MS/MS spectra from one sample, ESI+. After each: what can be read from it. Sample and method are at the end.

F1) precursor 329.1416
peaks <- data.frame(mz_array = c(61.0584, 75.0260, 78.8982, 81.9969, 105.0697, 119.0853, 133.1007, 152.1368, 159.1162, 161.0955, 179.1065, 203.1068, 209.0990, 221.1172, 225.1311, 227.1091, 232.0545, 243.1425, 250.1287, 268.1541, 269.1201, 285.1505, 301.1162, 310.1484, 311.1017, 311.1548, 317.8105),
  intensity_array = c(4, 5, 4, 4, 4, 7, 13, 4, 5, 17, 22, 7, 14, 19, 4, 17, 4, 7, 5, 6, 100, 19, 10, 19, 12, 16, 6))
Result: Neutral losses: CO2 to 285.1505, C2H4O2 to 269.1201. Small ions: 133.1007 C10H13+, 119.0853 C9H11+. Tentative formulas, best first: C16H25O5S+, score 0.14. Eluted at 3.1 min.

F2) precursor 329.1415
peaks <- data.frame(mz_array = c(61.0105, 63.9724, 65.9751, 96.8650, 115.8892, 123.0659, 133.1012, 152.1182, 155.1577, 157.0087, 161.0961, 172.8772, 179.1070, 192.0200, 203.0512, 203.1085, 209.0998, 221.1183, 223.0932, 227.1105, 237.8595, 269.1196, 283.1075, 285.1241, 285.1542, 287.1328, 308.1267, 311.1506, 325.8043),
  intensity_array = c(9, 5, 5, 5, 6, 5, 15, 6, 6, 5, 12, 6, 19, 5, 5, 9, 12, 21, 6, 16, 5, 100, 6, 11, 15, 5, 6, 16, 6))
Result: Neutral losses: C2H4O2 to 269.1196. Small ions: 133.1012 C10H13+. Eluted at 3.2 min.

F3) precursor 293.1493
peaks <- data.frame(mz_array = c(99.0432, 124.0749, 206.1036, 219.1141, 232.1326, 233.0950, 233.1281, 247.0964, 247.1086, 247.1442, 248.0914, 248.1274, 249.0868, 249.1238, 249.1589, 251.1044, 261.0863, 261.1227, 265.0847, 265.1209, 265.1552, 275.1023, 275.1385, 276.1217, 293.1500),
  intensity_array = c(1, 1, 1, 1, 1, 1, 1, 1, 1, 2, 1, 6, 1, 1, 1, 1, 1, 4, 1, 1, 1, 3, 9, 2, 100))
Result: Ion C15H21N2O4+, likely [M+H]+ of C15H20N2O4; structure open. Confidence 0.73. Eluted at 3.2 min.
Candidates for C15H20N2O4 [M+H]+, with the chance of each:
  0.12 Bripiodionen, CC(C)C1OC(=C2C(=O)C(CC(N)=O)N=C2O)C=CC1C
  0.09 Epiderstatin, CC1CC(C)C(O)=NC1=CC(=O)CC1CC(=O)N=C(O)C1
  0.79 something else
Assigned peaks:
  m/z 293.1500 C15H21N2O4+ precursor
  m/z 276.1217 C15H18NO4+ (NH3 lost)
  m/z 275.1385 C15H19N2O3+ (H2O lost)
  m/z 261.1227 C14H17N2O3+ (CH4O lost)
  m/z 249.1589 C14H21N2O2+ (CO2 lost)
  m/z 249.0868 C12H13N2O4+ (C3H8 lost)
  m/z 248.1274 C14H18NO3+ (CH3NO lost)
  m/z 248.0914 C13H14NO4+ (C2H7N lost)
  m/z 247.0964 C14H15O4+ (CH6N2 lost)
  m/z 233.1281 C13H17N2O2+ (C2H4O2 lost)
  m/z 232.1326 C14H18NO2+ (CH3NO2 lost)
  m/z 124.0749 C7H10NO+
  m/z 99.0432 C5H7O2+

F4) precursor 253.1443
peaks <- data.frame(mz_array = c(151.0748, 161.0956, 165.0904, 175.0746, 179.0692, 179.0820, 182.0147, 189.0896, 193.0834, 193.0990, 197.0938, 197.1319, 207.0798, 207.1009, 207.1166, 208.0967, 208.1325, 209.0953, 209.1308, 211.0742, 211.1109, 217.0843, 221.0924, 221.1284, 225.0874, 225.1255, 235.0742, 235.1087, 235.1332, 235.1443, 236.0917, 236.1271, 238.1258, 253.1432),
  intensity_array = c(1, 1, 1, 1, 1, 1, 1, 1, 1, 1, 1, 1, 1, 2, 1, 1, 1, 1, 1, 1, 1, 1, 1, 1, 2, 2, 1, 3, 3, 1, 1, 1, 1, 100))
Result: Ion C14H21O4+, likely [M+H]+ of C14H20O4; structure open. Eluted at 3.2 min.

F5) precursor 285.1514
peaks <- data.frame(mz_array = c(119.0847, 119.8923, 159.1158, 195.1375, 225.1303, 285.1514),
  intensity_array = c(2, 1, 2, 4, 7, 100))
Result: Tentative composition C15H25O3S+. Confidence 0.57. Eluted at 3.4 min.
Assigned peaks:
  m/z 285.1514 C15H25O3S+ precursor
  m/z 225.1303 C13H21OS+ (C2H4O2 lost)
  m/z 195.1375 C12H19O2+ (C3H6OS lost)
  m/z 159.1158 C12H15+
  m/z 119.0847 C9H11+

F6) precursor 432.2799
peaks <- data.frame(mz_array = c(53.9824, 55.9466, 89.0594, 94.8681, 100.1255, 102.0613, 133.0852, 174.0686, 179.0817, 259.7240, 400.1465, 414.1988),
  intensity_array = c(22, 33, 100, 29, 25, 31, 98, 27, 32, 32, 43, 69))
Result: Tentative composition C18H42NO10+. Eluted at 3.4 min.

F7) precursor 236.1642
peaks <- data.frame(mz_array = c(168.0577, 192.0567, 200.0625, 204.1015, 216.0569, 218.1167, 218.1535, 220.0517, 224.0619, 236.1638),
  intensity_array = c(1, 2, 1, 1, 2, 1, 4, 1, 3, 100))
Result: Composition C14H22NO2+; not identified further. This scan alone may not settle the call. Eluted at 3.5 min.

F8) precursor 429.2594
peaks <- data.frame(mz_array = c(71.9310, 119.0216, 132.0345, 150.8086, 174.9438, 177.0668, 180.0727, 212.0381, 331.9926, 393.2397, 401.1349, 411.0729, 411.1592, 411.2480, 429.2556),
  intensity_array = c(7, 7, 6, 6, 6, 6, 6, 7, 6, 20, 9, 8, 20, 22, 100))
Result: Composition C21H37N2O7+; not identified further. This scan alone may not settle the call. Eluted at 3.7 min.

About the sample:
Source given for the study: environmental samples
MS platform: LTQ Orbitrap Elite
Sample: extract: PPL solid-phase extraction; method: positive mode DDA LC-MS/MS, LTQ Orbitrap Elite; material: seawater dissolved organic matter; setting: coastal pier, diel sampling
Dataset: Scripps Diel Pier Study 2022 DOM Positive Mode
